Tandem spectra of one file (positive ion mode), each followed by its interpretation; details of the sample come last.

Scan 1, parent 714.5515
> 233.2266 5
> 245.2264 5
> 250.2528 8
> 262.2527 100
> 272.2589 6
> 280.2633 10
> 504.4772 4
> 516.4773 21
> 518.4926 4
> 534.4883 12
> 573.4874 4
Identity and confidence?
Tentatively the lipid HexCer 34:2;O3 (C40H75NO9, [M+H]+). Retention time: 8.1 min.
Peaks:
- m/z 233.2266 C17H29+
- m/z 245.2264 C18H29+
- m/z 250.2528 C17H32N+
- m/z 262.2527 C18H32N+
- m/z 272.2589 C16H34NO2+
- m/z 280.2633 C18H34NO+
- m/z 504.4772 C33H62NO2+
- m/z 516.4773 C34H62NO2+ (loss of C6H14O7)
- m/z 518.4926 C34H64NO2+ (loss of C6H12O7)
- m/z 534.4883 C34H64NO3+ (loss of C6H12O6)
- m/z 573.4874 C37H65O4+ (loss of C3H11NO5)

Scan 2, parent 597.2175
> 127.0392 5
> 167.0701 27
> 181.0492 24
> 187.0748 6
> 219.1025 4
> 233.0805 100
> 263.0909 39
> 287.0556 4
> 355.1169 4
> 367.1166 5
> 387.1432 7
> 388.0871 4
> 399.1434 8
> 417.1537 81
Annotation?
[M+H]+ of C28H36O14; a weak lead is COc1cc(C(=O)C2COC(c3cc(OC)c(OC4OC(CO)C(O)C(O)C4O)c(OC)c3)C2CO)cc(OC)c1O or something close to it. Retention time: 4.6 min.
Peaks:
- m/z 127.0392 C6H7O3+
- m/z 167.0701 C9H11O3+
- m/z 181.0492 C9H9O4+
- m/z 187.0748 C12H11O2+
- m/z 233.0805 C13H13O4+
- m/z 263.0909 C14H15O5+
- m/z 287.0556 C15H11O6+
- m/z 387.1432 C21H23O7+
- m/z 399.1434 C22H23O7+ (loss of C6H14O7)
- m/z 417.1537 C22H25O8+ (loss of C6H12O6)

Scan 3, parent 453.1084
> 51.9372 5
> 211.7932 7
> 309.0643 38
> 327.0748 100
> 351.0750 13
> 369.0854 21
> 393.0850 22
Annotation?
Candidate ion formulas, none certain: C17H25O12S+ 0.21. Retention time: 4.6 min.

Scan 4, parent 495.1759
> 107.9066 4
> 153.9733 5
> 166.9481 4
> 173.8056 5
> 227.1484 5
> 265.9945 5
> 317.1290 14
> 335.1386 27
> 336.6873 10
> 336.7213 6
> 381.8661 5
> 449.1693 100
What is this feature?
Precursor loses CH2O2 to 449.1693. Candidate ion formulas, none certain: C26H27N2O8+ 0.86. Top candidate: [M+H]+ of C26H26N2O8. Assuming C26H27N2O8+: assigned ions: 449.1693 C25H25N2O6+, 335.1386 C20H19N2O3+, 317.1290 C20H17N2O2+. Retention time: 4.8 min.

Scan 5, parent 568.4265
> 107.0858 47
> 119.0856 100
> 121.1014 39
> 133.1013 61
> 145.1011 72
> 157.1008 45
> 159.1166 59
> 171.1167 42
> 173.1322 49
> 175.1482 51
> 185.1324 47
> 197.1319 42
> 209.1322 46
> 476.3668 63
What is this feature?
Small ions: 173.1322 C13H17+, 171.1167 C13H15+, 159.1166 C12H15+, 157.1008 C12H13+, 145.1011 C11H13+, 133.1013 C10H13+, 121.1014 C9H13+, 119.0856 C9H11+, 107.0858 C8H11+. Retention time: 8.1 min.

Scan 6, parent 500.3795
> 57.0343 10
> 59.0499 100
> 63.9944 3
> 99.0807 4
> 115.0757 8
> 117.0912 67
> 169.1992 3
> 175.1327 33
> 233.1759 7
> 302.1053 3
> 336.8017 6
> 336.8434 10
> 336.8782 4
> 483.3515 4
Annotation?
[M+NH4]+ of C24H50O9, probably PPG (8), CC(O)COC(C)COC(C)COC(C)COC(C)COC(C)COC(C)COC(C)CO. Likely class: Organooxygen compounds. Retention time: 6.7 min.
Peaks:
- m/z 57.0343 C3H5O+
- m/z 59.0499 C3H7O+
- m/z 99.0807 C6H11O+
- m/z 115.0757 C6H11O2+
- m/z 117.0912 C6H13O2+
- m/z 175.1327 C9H19O3+
- m/z 233.1759 C12H25O4+
- m/z 483.3515 C24H51O9+ (loss of NH3)
Chance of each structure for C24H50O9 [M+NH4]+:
- PPG (8), CC(O)COC(C)COC(C)COC(C)COC(C)COC(C)COC(C)COC(C)CO (72%)
- CC(O)COC(C)COC(C)COC(C)COCC(C)OCC(C)OCC(C)OCC(C)O (6%)
- none of these (22%)

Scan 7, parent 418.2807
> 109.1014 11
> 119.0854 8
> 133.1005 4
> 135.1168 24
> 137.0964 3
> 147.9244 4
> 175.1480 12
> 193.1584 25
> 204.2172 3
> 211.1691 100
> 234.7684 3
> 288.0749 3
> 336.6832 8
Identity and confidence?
Ion C21H40NO7+, likely [M+NH4]+ of C21H36O7; structure open. Retention time: 4.8 min.
Peaks:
- m/z 109.1014 C8H13+
- m/z 119.0854 C9H11+
- m/z 135.1168 C10H15+
- m/z 175.1480 C13H19+
- m/z 193.1584 C13H21O+
- m/z 211.1691 C13H23O2+

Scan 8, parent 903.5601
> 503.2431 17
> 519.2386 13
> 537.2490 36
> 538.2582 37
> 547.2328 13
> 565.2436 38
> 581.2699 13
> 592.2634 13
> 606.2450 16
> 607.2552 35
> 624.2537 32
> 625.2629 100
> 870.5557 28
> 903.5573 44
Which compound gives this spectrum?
Best ion formula, uncertain: C55H75N4O7+. Retention time: 8.3 min.
Peaks:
- m/z 537.2490 C32H33N4O4+
- m/z 547.2328 C33H31N4O4+
- m/z 565.2436 C33H33N4O5+
- m/z 606.2450 C35H34N4O6+•
- m/z 607.2552 C35H35N4O6+
- m/z 903.5573 C55H75N4O7+ precursor

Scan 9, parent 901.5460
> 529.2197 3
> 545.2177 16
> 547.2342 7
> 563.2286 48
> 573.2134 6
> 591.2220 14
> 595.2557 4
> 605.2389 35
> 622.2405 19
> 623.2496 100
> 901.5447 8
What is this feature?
Best ion formula, uncertain: C55H73N4O7+. Retention time: 7.7 min.
Peaks:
- m/z 545.2177 C33H29N4O4+
- m/z 547.2342 C33H31N4O4+
- m/z 563.2286 C33H31N4O5+
- m/z 573.2134 C34H29N4O5+
- m/z 591.2220 C34H31N4O6+
- m/z 605.2389 C35H33N4O6+
- m/z 622.2405 C35H34N4O7+•
- m/z 623.2496 C35H35N4O7+
- m/z 901.5447 C55H73N4O7+ precursor
Chance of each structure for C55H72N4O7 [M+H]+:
- C=CC1=C(C)C2=NC1=CC1=NC(=C(CC)C1=CO)C=c1[nH]c3c(c1C)C(=O)C(O)(C(=O)OC)C=3C1=NC(=C2)C(C)C1CCC(=O)OCC=C(C)CCCC(C)CCCC(C)CCCC(C)C (50%)
- none of these (50%)

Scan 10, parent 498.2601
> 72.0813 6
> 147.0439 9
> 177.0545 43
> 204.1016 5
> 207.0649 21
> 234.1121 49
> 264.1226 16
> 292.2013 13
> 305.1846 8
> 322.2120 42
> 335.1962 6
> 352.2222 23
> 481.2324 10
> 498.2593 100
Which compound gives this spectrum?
[M+H]+ of C27H35N3O6; a weak lead is COc1cc(C=CC(=O)NCCCCN(CCCN)C(=O)C=Cc2ccc(O)c(OC)c2)ccc1O or something close to it. Retention time: 4.3 min.
Peaks:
- m/z 72.0813 C4H10N+
- m/z 147.0439 C9H7O2+
- m/z 177.0545 C10H9O3+
- m/z 204.1016 C12H14NO2+
- m/z 207.0649 C11H11O4+
- m/z 234.1121 C13H16NO3+
- m/z 264.1226 C14H18NO4+
- m/z 292.2013 C16H26N3O2+
- m/z 322.2120 C17H28N3O3+ (loss of C10H8O3)
- m/z 335.1962 C18H27N2O4+ (loss of C9H9NO2)
- m/z 352.2222 C18H30N3O4+ (loss of C9H6O2)
- m/z 481.2324 C27H33N2O6+ (loss of NH3)
- m/z 498.2593 C27H36N3O6+ precursor
Chance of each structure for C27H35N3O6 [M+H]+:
- Di-feruloyl-spermidine, COc1cc(C=CC(=O)NCCCCNCCCNC(=O)C=Cc2ccc(O)c(OC)c2)ccc1O (15%)
- COc1cc(C=CC(=O)NCCCCN(CCCN)C(=O)C=Cc2ccc(O)c(OC)c2)ccc1O (9%)
- COc1cc(C=CC(=O)NCCCN(CCCCN)C(=O)C=Cc2ccc(O)c(OC)c2)ccc1O (8%)
- none of these (68%)

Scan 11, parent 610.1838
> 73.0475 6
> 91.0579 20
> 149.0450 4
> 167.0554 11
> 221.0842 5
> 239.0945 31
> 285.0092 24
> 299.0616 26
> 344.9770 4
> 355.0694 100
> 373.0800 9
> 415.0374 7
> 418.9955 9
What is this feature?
Reads as siloxane background ion. Retention time: 8.3 min.

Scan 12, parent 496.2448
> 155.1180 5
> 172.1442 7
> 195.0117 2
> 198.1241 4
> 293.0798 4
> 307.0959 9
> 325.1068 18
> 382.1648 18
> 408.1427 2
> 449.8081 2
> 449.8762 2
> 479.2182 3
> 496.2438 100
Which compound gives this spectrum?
Ion C27H34N3O6+, likely [M+H]+ of C27H33N3O6; structure open. Retention time: 4.5 min.
Peaks:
- m/z 155.1180 C8H15N2O+
- m/z 172.1442 C8H18N3O+
- m/z 198.1241 C9H16N3O2+
- m/z 307.0959 C19H15O4+ (loss of C8H19N3O2)
- m/z 325.1068 C19H17O5+ (loss of C8H17N3O)
- m/z 382.1648 C22H24NO5+ (loss of C5H10N2O)
- m/z 408.1427 C23H22NO6+ (loss of C4H12N2)
- m/z 479.2182 C27H31N2O6+ (loss of NH3)
- m/z 496.2438 C27H34N3O6+ precursor
Chance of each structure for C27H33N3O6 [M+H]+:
- COc1cc2cc(OC)c1C=CC(=O)NCCCCNCCCNC(=O)C=Cc1ccc(O)c(c1)O2 (15%)
- COc1ccc2cc1Oc1cc(cc(OC)c1O)C=CC(=O)NCCCCNCCCNC(=O)C=C2 (13%)
- COc1c2ccc(c1OC)Oc1cc(ccc1O)C=CC(=O)NCCCNCCCCNC(=O)C=C2 (4%)
- none of these (68%)

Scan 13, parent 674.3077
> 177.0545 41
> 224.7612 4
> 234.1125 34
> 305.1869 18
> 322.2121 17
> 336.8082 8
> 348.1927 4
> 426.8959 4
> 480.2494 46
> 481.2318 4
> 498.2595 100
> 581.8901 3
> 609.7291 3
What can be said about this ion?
[M+H]+ of C37H43N3O9; best candidate, uncertain: N(1),N(5),N(10)-triferuloyl spermidine, COc1cc(C=CC(=O)NCCCCN(CCCNC(=O)C=Cc2ccc(O)c(OC)c2)C(=O)C=Cc2ccc(O)c(OC)c2)ccc1O. Likely class: Cinnamic acids and derivatives. Retention time: 6.0 min.
Peaks:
- m/z 177.0545 C10H9O3+
- m/z 234.1125 C13H16NO3+
- m/z 305.1869 C17H25N2O3+
- m/z 322.2121 C17H28N3O3+
- m/z 480.2494 C27H34N3O5+ (loss of C10H10O4)
- m/z 498.2595 C27H36N3O6+ (loss of C10H8O3)
Chance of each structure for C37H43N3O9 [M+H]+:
- N(1),N(5),N(10)-triferuloyl spermidine, COc1cc(C=CC(=O)NCCCCN(CCCNC(=O)C=Cc2ccc(O)c(OC)c2)C(=O)C=Cc2ccc(O)c(OC)c2)ccc1O (52%)
- COc1cc(C=CC(=O)C(CCCNCCCN)N(C(=O)C=Cc2ccc(O)c(OC)c2)C(=O)C=Cc2ccc(O)c(OC)c2)ccc1O (4%)
- none of these (44%)

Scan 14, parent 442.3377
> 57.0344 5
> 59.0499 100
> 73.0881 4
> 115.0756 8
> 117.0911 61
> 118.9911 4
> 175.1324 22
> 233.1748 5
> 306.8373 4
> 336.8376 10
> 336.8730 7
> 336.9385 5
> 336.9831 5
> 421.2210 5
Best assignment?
[M+NH4]+ of C21H44O8, probably PPG (7), CC(O)COC(C)COC(C)COC(C)COC(C)COC(C)COC(C)CO. Likely class: Organooxygen compounds. Retention time: 6.2 min.
Peaks:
- m/z 57.0344 C3H5O+
- m/z 59.0499 C3H7O+
- m/z 115.0756 C6H11O2+
- m/z 117.0911 C6H13O2+
- m/z 175.1324 C9H19O3+
- m/z 233.1748 C12H25O4+
Chance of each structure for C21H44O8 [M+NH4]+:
- PPG (7), CC(O)COC(C)COC(C)COC(C)COC(C)COC(C)COC(C)CO (84%)
- CC(O)COCC(C)OCC(C)OCC(C)OCC(C)OCC(C)OCC(C)O (3%)
- none of these (13%)

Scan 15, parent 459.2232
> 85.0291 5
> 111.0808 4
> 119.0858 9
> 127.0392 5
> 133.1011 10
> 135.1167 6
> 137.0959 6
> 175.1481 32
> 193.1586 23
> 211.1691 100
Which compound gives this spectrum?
[M+H]+ of C22H34O10; a weak lead is CC1=CC(=O)CC(C)(C)C1CCC(C)OC1OC(COC(=O)CC(=O)O)C(O)C(O)C1O or something close to it. Likely class: Fatty Acyls. Retention time: 5.2 min.
Peaks:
- m/z 85.0291 C4H5O2+
- m/z 119.0858 C9H11+
- m/z 127.0392 C6H7O3+
- m/z 133.1011 C10H13+
- m/z 135.1167 C10H15+
- m/z 137.0959 C9H13O+
- m/z 175.1481 C13H19+
- m/z 193.1586 C13H21O+
- m/z 211.1691 C13H23O2+
Chance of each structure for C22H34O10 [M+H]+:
- CC1=CC(=O)CC(C)(C)C1CCC(C)OC1OC(COC(=O)CC(=O)O)C(O)C(O)C1O (68%)
- none of these (32%)

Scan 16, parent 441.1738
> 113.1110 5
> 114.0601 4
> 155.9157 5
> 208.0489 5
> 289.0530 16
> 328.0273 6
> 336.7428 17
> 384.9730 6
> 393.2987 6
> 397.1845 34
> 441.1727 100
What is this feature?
Ion C19H30NaO10+, likely [M+Na]+ of C19H30O10; structure open. This scan alone may not settle the call. Retention time: 5.1 min.
Peaks:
- m/z 289.0530 C9H14NaO9+ (loss of C10H16O)
- m/z 397.1845 C18H30NaO8+ (loss of CO2)
- m/z 441.1727 C19H30NaO10+ precursor
Chance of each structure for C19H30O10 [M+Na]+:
- CC(C)C1=CC(OC2OC(COC(=O)CC(=O)O)C(O)C(O)C2O)C(C)(O)CC1 (15%)
- C=CC(C)(O)CCC=C(C)COC1OC(COC(=O)CC(=O)O)C(O)C(O)C1O (in silico) (4%)
- none of these (81%)

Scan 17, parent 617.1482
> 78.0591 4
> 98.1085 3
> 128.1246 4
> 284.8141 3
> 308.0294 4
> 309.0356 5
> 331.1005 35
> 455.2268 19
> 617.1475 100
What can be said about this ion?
[M+Na]+ of C27H30O15; probably kaempferol-3-O-rutinoside, CC1OC(OCC2OC(Oc3c(-c4ccc(O)cc4)oc4cc(O)cc(O)c4c3=O)C(O)C(O)C2O)C(O)C(O)C1O or a near isomer. Retention time: 4.6 min.
Peaks:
- m/z 308.0294 C15H9NaO6+•
- m/z 309.0356 C15H10NaO6+
- m/z 331.1005 C12H20NaO9+
- m/z 617.1475 C27H30NaO15+ precursor
Chance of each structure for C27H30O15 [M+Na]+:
- kaempferol-3-O-rutinoside, CC1OC(OCC2OC(Oc3c(-c4ccc(O)cc4)oc4cc(O)cc(O)c4c3=O)C(O)C(O)C2O)C(O)C(O)C1O (72%)
- Datiscetin-3-O-rutinoside, CC1OC(OCC2OC(Oc3c(-c4ccccc4O)oc4cc(O)cc(O)c4c3=O)C(O)C(O)C2O)C(O)C(O)C1O (5%)
- Kaempferol-7-O-neohesperidoside, CC1OC(OC2C(Oc3c(-c4ccc(O)cc4)oc4cc(O)cc(O)c4c3=O)OC(CO)C(O)C2O)C(O)C(O)C1O (4%)
- none of these (19%)

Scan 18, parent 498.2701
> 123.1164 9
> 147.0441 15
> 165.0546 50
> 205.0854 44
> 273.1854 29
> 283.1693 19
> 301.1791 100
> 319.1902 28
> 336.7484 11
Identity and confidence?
Ion C25H40NO9+, likely [M+NH4]+ of C25H36O9; structure open. Retention time: 5.3 min.
Peaks:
- m/z 123.1164 C9H15+
- m/z 147.0441 C9H7O2+
- m/z 165.0546 C9H9O3+
- m/z 205.0854 C12H13O3+
- m/z 273.1854 C18H25O2+
- m/z 301.1791 C19H25O3+ (loss of C6H15NO6)
- m/z 319.1902 C19H27O4+ (loss of C6H13NO5)

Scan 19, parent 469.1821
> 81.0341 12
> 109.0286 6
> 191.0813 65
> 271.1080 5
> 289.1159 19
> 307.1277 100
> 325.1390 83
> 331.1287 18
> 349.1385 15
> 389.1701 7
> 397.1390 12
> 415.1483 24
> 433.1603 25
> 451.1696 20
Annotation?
Best ion formula, uncertain: C21H29N2O10+. Retention time: 4.4 min.
Peaks:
- m/z 81.0341 C5H5O+
- m/z 109.0286 C6H5O2+
- m/z 191.0813 C10H11N2O2+
- m/z 271.1080 C15H15N2O3+ (loss of C6H14O7)
- m/z 289.1159 C12H19NO7+•
- m/z 307.1277 C15H19N2O5+ (loss of C6H10O5)
- m/z 325.1390 C15H21N2O6+ (loss of C6H8O4)
- m/z 331.1287 C17H19N2O5+ (loss of C4H10O5)
- m/z 349.1385 C17H21N2O6+ (loss of C4H8O4)
- m/z 389.1701 C20H25N2O6+ (loss of CH4O4)
- m/z 397.1390 C21H21N2O6+ (loss of H8O4)
- m/z 433.1603 C21H25N2O8+ (loss of 2 H2O)
- m/z 451.1696 C21H27N2O9+ (loss of H2O)

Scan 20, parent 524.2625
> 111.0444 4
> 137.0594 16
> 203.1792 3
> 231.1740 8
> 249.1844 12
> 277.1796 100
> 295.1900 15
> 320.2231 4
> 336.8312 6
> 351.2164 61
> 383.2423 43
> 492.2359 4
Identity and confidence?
Best ion formula, uncertain: C23H43NO10P+. This ion alone may not settle the call. Retention time: 6.1 min.
Peaks:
- m/z 137.0594 C8H9O2+
- m/z 231.1740 C16H23O+
- m/z 249.1844 C16H25O2+
- m/z 277.1796 C17H25O3+
- m/z 295.1900 C17H27O4+
- m/z 351.2164 C20H31O5+ (loss of C3H12NO5P)
- m/z 383.2423 C21H35O6+ (loss of C2H8NO4P)

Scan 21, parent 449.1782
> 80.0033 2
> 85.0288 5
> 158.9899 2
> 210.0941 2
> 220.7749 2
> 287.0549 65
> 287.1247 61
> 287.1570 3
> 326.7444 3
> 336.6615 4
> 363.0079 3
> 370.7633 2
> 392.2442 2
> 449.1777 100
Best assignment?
Best ion formula, uncertain: C21H30NaO9+. This scan alone may not settle the call. Retention time: 4.6 min.

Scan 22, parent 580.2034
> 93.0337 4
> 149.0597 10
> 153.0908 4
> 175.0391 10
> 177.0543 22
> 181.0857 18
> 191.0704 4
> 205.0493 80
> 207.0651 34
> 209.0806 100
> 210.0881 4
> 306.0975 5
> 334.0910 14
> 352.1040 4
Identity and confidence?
Best ion formula, uncertain: C27H34NO13+. Retention time: 4.5 min.
Peaks:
- m/z 149.0597 C9H9O2+
- m/z 153.0908 C9H13O2+
- m/z 175.0391 C10H7O3+
- m/z 177.0543 C10H9O3+
- m/z 181.0857 C10H13O3+
- m/z 205.0493 C11H9O4+
- m/z 207.0651 C11H11O4+
- m/z 209.0806 C11H13O4+
- m/z 306.0975 C15H16NO6+
- m/z 334.0910 C16H16NO7+

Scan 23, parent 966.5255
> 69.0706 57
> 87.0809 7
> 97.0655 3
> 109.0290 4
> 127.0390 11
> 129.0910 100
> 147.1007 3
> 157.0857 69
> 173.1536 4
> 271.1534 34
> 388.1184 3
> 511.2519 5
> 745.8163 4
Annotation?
Small ions: 87.0809 C5H11O+, 69.0706 C5H9+. Retention time: 7.9 min.

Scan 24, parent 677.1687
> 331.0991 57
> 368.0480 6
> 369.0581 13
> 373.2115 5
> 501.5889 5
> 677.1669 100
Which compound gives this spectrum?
[M+Na]+ of C29H34O17; a weak lead is Monoxerutin, CC1OC(OCC2OC(Oc3c(-c4ccc(O)c(O)c4)oc4cc(OCCO)cc(O)c4c3=O)C(O)C(O)C2O)C(O)C(O)C1O or something close to it. Retention time: 4.6 min.
Peaks:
- m/z 331.0991 C12H20NaO9+
- m/z 369.0581 C17H14NaO8+
- m/z 677.1669 C29H34NaO17+ precursor
Chance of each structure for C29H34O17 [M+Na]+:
- Monoxerutin, CC1OC(OCC2OC(Oc3c(-c4ccc(O)c(O)c4)oc4cc(OCCO)cc(O)c4c3=O)C(O)C(O)C2O)C(O)C(O)C1O (37%)
- CC1OC(OCC2OC(Oc3c(-c4ccc(OCCO)c(O)c4)oc4cc(O)cc(O)c4c3=O)C(O)C(O)C2O)C(O)C(O)C1O (10%)
- CC1OC(OCC2OC(Oc3c(-c4ccc(O)c(OCCO)c4)oc4cc(O)cc(O)c4c3=O)C(O)C(O)C2O)C(O)C(O)C1O (8%)
- COc1cc(-c2oc3cc(O)cc(O)c3c(=O)c2OC2OC(COC3OC(C)C(O)C(O)C3O)C(O)C(O)C2O)cc(OC)c1O (7%)
- none of these (38%)

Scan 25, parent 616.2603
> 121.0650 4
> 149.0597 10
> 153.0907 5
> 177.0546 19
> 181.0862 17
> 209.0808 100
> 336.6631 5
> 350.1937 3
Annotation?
[M+NH4]+ of C28H38O14; a weak lead is COc1cc(C=CCO)cc(OC)c1OC(CO)C(O)c1cc(OC)c(OC2OC(CO)C(O)C(O)C2O)c(OC)c1 or something close to it. Likely class: Lignan glycosides. Retention time: 4.4 min.
Peaks:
- m/z 149.0597 C9H9O2+
- m/z 153.0907 C9H13O2+
- m/z 177.0546 C10H9O3+
- m/z 181.0862 C10H13O3+
- m/z 209.0808 C11H13O4+
Chance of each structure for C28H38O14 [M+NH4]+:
- COc1cc(C=CCO)cc(OC)c1OC(CO)C(O)c1cc(OC)c(OC2OC(CO)C(O)C(O)C2O)c(OC)c1 (11%)
- COc1cc(C(O)C(COC2OC(CO)C(O)C(O)C2O)Oc2c(OC)cc(C=CCO)cc2OC)cc(OC)c1O (9%)
- COc1cc(C(O)C(CO)Oc2c(OC)cc(C=CCOC3OC(CO)C(O)C(O)C3O)cc2OC)cc(OC)c1O (4%)
- COc1cc(C(O)C(COC2C(O)OC(CO)C(O)C2O)Oc2c(OC)cc(C=CCO)cc2OC)cc(OC)c1O (3%)
- none of these (73%)

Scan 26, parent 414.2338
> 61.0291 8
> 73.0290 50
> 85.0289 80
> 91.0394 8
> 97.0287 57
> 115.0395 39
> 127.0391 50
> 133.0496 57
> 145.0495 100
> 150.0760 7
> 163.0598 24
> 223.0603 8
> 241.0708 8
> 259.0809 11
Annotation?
[M+NH4]+ of C17H32O10; a weak lead is hexyl 6-O-pentopyranosylhexopyranoside, CCCCCCOC1OC(COC2OCC(O)C(O)C2O)C(O)C(O)C1O or something close to it. Retention time: 4.3 min.
Peaks:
- m/z 61.0291 C2H5O2+
- m/z 73.0290 C3H5O2+
- m/z 85.0289 C4H5O2+
- m/z 91.0394 C3H7O3+
- m/z 97.0287 C5H5O2+
- m/z 115.0395 C5H7O3+
- m/z 127.0391 C6H7O3+
- m/z 133.0496 C5H9O4+
- m/z 145.0495 C6H9O4+
- m/z 150.0760 C5H12NO4+
- m/z 163.0598 C6H11O5+
- m/z 223.0603 C11H11O5+ (loss of C6H25NO5)
Chance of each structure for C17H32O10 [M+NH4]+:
- hexyl 6-O-pentopyranosylhexopyranoside, CCCCCCOC1OC(COC2OCC(O)C(O)C2O)C(O)C(O)C1O (42%)
- 1-Hexanol arabinosylglucoside, CCCCCCOC1OC(COC2OC(CO)C(O)C2O)C(O)C(O)C1O (9%)
- none of these (49%)

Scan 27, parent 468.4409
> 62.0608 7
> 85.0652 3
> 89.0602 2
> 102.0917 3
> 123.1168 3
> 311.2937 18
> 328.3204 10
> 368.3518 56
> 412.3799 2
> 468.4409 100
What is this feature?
[M+H]+ of C29H57NO3; probably CCCCCCCCCCCCCCCCCC(=O)OCCN1C(C)(C)CC(O)CC1(C)C or a near isomer. Retention time: 7.6 min.
Peaks:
- m/z 62.0608 C2H8NO+
- m/z 85.0652 C5H9O+
- m/z 102.0917 C5H12NO+
- m/z 123.1168 C9H15+
- m/z 311.2937 C20H39O2+ (loss of C9H19NO)
- m/z 328.3204 C20H42NO2+ (loss of C9H16O)
- m/z 368.3518 C23H46NO2+ (loss of C6H12O)
- m/z 468.4409 C29H58NO3+ precursor
Chance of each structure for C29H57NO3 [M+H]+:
- CCCCCCCCCCCCCCCCCC(=O)OCCN1C(C)(C)CC(O)CC1(C)C (71%)
- none of these (29%)

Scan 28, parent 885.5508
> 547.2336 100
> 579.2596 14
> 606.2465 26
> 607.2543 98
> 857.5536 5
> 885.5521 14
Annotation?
[M+H]+ of C55H72N4O6; a weak lead is Pheophytin-b, C=Cc1c(C)c2cc3nc(c4c5[nH]c(cc6nc(cc1[nH]2)C(C=O)=C6CC)c(C)c5C(=O)C4C(=O)OC)C(CCC(=O)OCC=C(C)CCCC(C)CCCC(C)CCCC(C)C)C3C or something close to it. Likely class: Tetrapyrroles and derivatives. Retention time: 7.9 min.
Peaks:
- m/z 547.2336 C33H31N4O4+
- m/z 579.2596 C34H35N4O5+
- m/z 606.2465 C35H34N4O6+•
- m/z 607.2543 C35H35N4O6+
- m/z 885.5521 C55H73N4O6+ precursor
Chance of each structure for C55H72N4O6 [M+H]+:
- Pheophytin-b, C=Cc1c(C)c2cc3nc(c4c5[nH]c(cc6nc(cc1[nH]2)C(C=O)=C6CC)c(C)c5C(=O)C4C(=O)OC)C(CCC(=O)OCC=C(C)CCCC(C)CCCC(C)CCCC(C)C)C3C (67%)
- none of these (33%)

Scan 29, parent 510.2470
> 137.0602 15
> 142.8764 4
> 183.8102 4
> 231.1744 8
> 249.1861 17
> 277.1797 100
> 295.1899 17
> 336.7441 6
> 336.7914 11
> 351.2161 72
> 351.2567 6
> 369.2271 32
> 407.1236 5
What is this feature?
Precursor loses C2H8NO4P to 369.2271. Candidate ion formulas, none certain: C29H36NO7+ 0.22; C27H37NNaO7+ 0.09. Retention time: 5.5 min.

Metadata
Source: Goeppertia ornata
Mass spectrometer: Orbitrap Fusion
Study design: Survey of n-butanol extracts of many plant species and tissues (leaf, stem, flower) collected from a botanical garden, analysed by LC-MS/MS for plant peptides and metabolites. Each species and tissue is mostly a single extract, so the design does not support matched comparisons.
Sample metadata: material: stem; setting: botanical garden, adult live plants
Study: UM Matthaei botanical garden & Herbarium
